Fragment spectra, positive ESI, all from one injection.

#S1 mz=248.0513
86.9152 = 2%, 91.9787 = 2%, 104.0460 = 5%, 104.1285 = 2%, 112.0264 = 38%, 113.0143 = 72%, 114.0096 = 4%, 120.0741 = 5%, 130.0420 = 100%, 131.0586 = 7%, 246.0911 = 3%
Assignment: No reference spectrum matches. Candidate ion formulas, none certain: C5H15NO8P+ (score 0.13, explains 83%). Elutes at 1828 s.

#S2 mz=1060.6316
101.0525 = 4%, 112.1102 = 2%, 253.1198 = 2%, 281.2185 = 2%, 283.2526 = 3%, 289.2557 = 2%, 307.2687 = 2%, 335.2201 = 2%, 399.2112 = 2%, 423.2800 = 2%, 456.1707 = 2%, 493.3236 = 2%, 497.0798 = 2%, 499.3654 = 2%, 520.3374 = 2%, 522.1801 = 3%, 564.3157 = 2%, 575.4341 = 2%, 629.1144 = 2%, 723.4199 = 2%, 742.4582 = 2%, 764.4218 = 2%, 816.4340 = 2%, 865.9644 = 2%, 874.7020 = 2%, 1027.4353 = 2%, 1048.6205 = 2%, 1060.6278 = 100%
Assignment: Ion formula probably C52H91KN7O13+. Another ion of the same compound would help confirm this. Estimated probability 0.53. Elutes at 1820 s.
Assigned peaks: m/z 112.1102 C7H14N+ | m/z 289.2557 C14H33N4O2+ | m/z 307.2687 C14H35N4O3+ | m/z 1060.6278 precursor

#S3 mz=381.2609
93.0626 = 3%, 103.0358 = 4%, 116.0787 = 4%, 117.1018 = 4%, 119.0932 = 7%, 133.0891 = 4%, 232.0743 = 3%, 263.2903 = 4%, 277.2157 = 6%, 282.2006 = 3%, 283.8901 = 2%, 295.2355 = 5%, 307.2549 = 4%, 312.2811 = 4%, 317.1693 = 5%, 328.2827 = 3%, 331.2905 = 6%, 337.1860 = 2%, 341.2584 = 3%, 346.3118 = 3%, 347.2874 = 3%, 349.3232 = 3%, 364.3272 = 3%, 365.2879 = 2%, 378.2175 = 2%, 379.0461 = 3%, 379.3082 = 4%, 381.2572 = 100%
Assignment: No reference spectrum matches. No confident formula. Fragments with one fitting formula: 117.1018 C5H13N2O+. Elutes at 1802 s.

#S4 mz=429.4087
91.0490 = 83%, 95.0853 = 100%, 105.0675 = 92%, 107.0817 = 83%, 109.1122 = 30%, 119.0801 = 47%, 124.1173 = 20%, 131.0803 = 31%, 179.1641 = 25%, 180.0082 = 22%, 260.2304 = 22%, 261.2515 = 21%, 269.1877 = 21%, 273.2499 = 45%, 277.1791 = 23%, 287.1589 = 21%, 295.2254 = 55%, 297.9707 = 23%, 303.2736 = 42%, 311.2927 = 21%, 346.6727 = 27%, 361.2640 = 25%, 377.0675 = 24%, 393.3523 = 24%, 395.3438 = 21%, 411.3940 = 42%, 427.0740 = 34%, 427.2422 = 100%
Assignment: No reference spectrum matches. No confident formula. Neutral losses: H2O to 411.3940. Elutes at 1777 s.

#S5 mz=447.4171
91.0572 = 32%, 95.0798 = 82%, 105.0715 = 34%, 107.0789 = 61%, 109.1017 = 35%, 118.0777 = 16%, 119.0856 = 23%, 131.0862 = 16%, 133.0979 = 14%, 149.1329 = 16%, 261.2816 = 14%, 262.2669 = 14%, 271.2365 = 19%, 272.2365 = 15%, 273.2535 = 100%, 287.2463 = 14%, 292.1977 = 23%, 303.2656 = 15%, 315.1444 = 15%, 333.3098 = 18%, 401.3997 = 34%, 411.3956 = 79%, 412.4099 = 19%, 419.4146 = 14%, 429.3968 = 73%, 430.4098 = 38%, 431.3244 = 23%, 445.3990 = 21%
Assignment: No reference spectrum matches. No confident formula. Neutral losses: 2 H2O to 411.3956. Fragments with one fitting formula: 149.1329 C11H17+, 109.1017 C8H13+. Elutes at 1776 s.

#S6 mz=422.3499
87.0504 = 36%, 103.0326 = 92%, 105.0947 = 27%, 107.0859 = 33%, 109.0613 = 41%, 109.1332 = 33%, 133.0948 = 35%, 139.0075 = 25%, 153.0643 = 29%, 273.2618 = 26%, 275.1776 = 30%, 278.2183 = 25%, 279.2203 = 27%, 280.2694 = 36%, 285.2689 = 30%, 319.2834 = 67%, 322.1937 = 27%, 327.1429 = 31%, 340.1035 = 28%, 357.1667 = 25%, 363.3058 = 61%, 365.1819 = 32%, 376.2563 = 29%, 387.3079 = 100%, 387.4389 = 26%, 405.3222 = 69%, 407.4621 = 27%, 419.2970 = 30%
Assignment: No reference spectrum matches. No confident formula. Neutral losses: NH3 to 405.3222, H2O + NH3 to 387.3079. Fragments with one fitting formula: 133.0948 C5H13N2O2+, 107.0859 C8H11+. Elutes at 1808 s.

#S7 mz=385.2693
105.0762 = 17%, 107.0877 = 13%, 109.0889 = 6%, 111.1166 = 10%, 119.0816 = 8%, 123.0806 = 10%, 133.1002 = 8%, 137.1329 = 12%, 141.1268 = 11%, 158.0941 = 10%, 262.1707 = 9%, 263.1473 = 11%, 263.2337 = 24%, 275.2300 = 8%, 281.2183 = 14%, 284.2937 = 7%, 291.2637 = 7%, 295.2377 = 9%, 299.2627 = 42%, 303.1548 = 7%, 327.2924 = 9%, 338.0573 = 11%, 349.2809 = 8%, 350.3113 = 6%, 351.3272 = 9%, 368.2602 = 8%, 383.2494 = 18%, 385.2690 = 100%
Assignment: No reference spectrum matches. No confident formula. Fragments with one fitting formula: 137.1329 C10H17+, 111.1166 C8H15+. Elutes at 1845 s.

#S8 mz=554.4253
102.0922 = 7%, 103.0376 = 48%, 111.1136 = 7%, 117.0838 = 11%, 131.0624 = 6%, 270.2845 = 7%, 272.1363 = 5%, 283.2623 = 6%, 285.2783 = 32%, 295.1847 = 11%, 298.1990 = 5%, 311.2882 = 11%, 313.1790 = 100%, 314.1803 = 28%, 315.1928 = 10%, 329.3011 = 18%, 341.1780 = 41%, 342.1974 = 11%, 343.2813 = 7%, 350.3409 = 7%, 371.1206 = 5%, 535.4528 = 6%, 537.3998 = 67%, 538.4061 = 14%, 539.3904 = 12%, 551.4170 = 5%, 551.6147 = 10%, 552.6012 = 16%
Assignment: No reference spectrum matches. No confident formula. Neutral losses: NH3 to 537.3998. Fragments with one fitting formula: 103.0376 C4H7O3+. Elutes at 1797 s.

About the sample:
Organism: Bacteria (unidentified marine isolate)
MS platform: micrOTOF-Q II
Medium: A1 liquid medium
Method: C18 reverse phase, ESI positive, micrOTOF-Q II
Extract: ethyl acetate
Material: bacterial culture extract
Insecticidal activity class: C
Project: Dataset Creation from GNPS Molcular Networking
